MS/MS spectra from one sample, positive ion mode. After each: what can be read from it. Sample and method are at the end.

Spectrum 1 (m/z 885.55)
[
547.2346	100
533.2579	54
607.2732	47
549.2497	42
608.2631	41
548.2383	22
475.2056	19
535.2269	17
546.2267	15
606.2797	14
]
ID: Formula: undetermined. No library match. Retention time: 627 s.

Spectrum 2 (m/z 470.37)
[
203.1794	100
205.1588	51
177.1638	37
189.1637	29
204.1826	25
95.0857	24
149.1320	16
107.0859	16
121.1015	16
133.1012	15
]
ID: C31H49O3+; most likely C31H48O3 as [M+H]+. No structure assigned. Class: Prenol lipids. The selected precursor is its M+1 isotope peak. Retention time: 639 s.

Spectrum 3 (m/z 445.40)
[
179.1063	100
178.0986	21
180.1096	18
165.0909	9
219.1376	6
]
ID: Formula: undetermined. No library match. Retention time: 645 s.

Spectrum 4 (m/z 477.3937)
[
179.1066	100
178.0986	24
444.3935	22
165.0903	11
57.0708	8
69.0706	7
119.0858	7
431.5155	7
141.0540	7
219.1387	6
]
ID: By mass alone: 119.0858 C9H11+, 69.0706 C5H9+, 57.0708 C4H9+. Formula: undetermined. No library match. Retention time: 646 s.

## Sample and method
Species: Euphorbiaceae
MS platform: Q-Exactive Plus
Preparation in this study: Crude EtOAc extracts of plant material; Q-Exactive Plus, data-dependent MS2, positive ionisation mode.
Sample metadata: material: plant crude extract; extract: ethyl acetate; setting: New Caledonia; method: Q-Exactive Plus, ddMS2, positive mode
Project: New Caledonian Euphorbiaceae part1
MassIVE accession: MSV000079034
